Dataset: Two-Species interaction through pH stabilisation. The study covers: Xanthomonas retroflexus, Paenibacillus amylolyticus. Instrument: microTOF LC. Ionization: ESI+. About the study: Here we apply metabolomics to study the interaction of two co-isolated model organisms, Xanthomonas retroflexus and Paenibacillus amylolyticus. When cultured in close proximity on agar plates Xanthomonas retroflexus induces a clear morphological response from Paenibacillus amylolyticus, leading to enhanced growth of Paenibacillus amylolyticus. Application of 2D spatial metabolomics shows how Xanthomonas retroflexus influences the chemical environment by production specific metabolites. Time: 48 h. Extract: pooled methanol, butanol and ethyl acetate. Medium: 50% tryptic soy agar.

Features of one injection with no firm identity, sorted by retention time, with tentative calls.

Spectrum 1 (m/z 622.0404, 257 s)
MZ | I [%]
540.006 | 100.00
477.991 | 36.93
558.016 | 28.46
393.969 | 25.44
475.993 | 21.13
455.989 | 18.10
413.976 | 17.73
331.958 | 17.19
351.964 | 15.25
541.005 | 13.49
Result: Reads as inorganic or metal-containing ion. A better scan would help confirm this.

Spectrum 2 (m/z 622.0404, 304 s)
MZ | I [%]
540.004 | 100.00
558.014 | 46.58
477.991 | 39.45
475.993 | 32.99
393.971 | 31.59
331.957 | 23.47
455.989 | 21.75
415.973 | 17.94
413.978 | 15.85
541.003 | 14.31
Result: Reads as inorganic or metal-containing ion. A better scan would help confirm this.

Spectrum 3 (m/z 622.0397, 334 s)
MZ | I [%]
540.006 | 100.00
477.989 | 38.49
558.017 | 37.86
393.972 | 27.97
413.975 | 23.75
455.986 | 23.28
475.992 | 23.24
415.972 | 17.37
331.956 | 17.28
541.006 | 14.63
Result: Reads as inorganic or metal-containing ion. A better scan would help confirm this.

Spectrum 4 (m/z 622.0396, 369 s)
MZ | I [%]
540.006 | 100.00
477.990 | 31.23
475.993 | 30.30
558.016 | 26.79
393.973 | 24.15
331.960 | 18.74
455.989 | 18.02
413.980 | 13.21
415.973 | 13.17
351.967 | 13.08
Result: Reads as inorganic or metal-containing ion. A better scan would help confirm this.

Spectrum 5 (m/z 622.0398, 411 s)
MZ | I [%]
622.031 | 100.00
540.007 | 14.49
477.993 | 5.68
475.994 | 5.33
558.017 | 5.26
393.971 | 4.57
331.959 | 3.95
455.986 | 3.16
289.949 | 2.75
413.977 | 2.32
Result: Reads as inorganic or metal-containing ion. A better scan would help confirm this.

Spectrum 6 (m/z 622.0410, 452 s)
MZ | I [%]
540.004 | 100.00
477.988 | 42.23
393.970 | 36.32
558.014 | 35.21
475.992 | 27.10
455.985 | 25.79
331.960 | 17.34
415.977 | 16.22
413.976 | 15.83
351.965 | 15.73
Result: Reads as inorganic or metal-containing ion. A better scan would help confirm this.

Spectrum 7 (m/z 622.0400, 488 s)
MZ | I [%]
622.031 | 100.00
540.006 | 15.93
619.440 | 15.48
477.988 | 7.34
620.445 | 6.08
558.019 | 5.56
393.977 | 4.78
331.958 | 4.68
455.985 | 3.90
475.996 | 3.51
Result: Reads as inorganic or metal-containing ion. A better scan would help confirm this.

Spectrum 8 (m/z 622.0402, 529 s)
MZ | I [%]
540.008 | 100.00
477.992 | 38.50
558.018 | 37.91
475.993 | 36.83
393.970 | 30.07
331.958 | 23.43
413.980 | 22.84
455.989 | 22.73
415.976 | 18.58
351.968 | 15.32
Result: Reads as inorganic or metal-containing ion. A better scan would help confirm this.

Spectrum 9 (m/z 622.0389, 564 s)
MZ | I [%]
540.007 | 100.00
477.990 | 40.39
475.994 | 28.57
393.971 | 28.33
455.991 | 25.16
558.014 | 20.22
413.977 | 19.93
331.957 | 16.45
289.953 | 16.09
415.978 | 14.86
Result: Reads as inorganic or metal-containing ion. A better scan would help confirm this.

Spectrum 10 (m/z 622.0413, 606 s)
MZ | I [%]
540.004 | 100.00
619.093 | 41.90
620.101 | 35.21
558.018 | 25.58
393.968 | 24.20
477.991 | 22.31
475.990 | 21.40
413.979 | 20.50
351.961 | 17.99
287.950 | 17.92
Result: Reads as inorganic or metal-containing ion. A better scan would help confirm this.

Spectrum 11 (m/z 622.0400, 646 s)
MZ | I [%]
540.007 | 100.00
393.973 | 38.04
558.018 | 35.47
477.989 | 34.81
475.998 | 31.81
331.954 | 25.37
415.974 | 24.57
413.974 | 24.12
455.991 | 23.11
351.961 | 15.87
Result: Reads as inorganic or metal-containing ion. A better scan would help confirm this.

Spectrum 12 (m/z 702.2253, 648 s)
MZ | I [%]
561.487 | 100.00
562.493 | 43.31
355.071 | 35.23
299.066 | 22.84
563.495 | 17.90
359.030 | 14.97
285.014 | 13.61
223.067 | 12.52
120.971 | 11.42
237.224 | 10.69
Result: Reads as siloxane background ion. A better scan would help confirm this.

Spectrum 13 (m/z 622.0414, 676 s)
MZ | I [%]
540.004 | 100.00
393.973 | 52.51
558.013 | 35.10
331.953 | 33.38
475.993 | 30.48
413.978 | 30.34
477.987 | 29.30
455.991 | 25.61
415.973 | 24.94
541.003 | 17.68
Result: Reads as inorganic or metal-containing ion. A better scan would help confirm this.

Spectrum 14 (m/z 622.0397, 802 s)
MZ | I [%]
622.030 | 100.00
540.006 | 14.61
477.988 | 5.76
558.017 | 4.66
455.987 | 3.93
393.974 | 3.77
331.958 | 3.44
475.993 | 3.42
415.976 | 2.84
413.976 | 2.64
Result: Reads as inorganic or metal-containing ion. A better scan would help confirm this.

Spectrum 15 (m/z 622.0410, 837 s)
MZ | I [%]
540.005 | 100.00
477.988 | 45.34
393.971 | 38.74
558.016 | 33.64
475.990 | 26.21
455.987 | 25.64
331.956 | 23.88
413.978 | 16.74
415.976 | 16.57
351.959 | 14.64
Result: Reads as inorganic or metal-containing ion. A better scan would help confirm this.
